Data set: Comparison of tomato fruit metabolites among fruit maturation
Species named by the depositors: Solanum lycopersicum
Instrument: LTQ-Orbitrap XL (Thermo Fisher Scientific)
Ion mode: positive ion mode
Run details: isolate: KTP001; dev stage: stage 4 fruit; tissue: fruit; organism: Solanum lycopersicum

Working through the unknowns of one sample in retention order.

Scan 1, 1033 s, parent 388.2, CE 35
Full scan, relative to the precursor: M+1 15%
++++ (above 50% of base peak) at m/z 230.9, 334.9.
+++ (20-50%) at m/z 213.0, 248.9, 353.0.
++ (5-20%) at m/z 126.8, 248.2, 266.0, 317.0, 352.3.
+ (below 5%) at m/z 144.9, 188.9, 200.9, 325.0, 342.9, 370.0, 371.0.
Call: Best ion formula, uncertain: C17H26NO9+. This spectrum alone may not be enough to confirm it.

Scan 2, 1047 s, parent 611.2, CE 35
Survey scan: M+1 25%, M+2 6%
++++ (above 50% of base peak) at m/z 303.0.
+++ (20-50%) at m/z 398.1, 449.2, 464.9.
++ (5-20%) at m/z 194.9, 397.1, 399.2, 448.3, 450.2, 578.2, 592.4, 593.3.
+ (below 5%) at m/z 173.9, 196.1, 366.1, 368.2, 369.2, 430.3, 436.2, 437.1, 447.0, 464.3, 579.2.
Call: Best ion formula, uncertain: C27H31O16+. This spectrum alone may not be enough to confirm it.

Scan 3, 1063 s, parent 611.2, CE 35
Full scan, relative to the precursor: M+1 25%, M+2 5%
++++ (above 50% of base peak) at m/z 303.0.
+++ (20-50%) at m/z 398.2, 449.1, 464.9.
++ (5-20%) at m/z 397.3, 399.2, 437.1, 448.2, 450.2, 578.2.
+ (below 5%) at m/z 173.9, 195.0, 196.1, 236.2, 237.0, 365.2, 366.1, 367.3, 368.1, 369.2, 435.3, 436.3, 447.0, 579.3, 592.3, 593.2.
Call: Best ion formula, uncertain: C27H31O16+. This spectrum alone may not be enough to confirm it.

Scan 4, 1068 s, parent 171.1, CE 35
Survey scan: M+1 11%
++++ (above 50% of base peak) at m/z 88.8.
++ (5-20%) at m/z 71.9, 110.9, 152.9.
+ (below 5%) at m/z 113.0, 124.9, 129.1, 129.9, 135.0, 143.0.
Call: Best ion formula, uncertain: C9H19N2O+. This spectrum alone may not be enough to confirm it.

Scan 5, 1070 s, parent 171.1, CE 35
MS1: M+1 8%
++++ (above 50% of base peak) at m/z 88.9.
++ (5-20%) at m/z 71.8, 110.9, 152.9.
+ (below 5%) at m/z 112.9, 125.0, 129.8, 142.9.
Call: Best ion formula, uncertain: C9H19N2O+. This spectrum alone may not be enough to confirm it.

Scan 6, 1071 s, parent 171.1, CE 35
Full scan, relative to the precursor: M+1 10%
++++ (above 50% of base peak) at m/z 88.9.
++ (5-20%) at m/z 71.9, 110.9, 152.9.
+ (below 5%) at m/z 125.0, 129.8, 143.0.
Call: Best ion formula, uncertain: C9H19N2O+. This spectrum alone may not be enough to confirm it.

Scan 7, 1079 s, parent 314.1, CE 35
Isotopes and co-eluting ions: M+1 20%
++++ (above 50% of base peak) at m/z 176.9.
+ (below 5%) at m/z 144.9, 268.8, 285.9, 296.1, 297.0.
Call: Best ion formula, uncertain: C18H20NO4+. This spectrum alone may not be enough to confirm it.

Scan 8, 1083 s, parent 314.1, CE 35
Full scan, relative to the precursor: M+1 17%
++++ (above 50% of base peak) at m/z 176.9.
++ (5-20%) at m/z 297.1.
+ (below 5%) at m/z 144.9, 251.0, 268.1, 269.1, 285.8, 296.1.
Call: Best ion formula, uncertain: C18H20NO4+. This spectrum alone may not be enough to confirm it.

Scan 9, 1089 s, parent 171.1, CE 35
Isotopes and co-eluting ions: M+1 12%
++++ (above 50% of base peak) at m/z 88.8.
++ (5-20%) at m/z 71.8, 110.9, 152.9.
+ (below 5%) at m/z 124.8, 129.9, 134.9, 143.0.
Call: Best ion formula, uncertain: C9H19N2O+. This spectrum alone may not be enough to confirm it.

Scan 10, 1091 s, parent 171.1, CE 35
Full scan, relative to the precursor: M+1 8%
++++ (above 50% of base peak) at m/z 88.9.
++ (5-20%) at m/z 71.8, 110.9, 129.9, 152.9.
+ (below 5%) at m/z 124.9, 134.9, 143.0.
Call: Best ion formula, uncertain: C9H19N2O+. This spectrum alone may not be enough to confirm it.

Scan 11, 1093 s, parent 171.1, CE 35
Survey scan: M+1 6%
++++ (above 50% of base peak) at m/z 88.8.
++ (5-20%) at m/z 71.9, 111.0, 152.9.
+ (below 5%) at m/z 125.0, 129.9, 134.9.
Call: Best ion formula, uncertain: C9H19N2O+. This spectrum alone may not be enough to confirm it.

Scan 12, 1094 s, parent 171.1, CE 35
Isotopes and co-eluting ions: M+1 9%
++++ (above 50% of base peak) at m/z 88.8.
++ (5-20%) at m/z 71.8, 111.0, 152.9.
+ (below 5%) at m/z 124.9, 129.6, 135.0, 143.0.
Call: Best ion formula, uncertain: C9H19N2O+. This spectrum alone may not be enough to confirm it.

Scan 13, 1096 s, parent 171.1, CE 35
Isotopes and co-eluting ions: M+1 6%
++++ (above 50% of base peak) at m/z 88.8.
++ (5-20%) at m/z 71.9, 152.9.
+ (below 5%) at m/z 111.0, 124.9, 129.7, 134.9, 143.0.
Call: Best ion formula, uncertain: C9H19N2O+. This spectrum alone may not be enough to confirm it.

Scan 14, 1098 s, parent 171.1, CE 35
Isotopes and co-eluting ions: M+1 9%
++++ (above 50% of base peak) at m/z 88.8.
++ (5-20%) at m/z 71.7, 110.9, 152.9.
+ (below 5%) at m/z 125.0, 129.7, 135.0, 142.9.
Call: Best ion formula, uncertain: C9H19N2O+. This spectrum alone may not be enough to confirm it.

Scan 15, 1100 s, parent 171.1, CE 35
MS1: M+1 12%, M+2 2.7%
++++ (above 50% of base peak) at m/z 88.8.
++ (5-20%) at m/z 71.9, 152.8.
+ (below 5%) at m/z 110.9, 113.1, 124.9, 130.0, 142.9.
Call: Best ion formula, uncertain: C9H19N2O+. This spectrum alone may not be enough to confirm it.

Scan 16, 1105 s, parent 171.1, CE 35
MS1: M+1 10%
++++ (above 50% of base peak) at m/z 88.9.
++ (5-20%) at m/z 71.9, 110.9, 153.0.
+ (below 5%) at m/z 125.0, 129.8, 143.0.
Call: Best ion formula, uncertain: C9H19N2O+. This spectrum alone may not be enough to confirm it.

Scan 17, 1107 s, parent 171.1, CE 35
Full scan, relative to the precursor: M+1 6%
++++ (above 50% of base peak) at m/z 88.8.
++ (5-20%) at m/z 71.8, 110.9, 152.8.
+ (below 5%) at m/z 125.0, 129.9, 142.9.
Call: Best ion formula, uncertain: C9H19N2O+. This spectrum alone may not be enough to confirm it.

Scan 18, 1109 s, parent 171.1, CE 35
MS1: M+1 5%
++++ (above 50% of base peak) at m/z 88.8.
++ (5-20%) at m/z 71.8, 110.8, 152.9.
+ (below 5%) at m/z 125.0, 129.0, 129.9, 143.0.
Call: Best ion formula, uncertain: C9H19N2O+. This spectrum alone may not be enough to confirm it.

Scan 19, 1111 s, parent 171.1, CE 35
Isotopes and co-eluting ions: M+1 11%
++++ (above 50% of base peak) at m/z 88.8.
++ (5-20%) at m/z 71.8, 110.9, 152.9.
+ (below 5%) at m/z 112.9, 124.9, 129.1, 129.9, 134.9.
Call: Best ion formula, uncertain: C9H19N2O+. This spectrum alone may not be enough to confirm it.
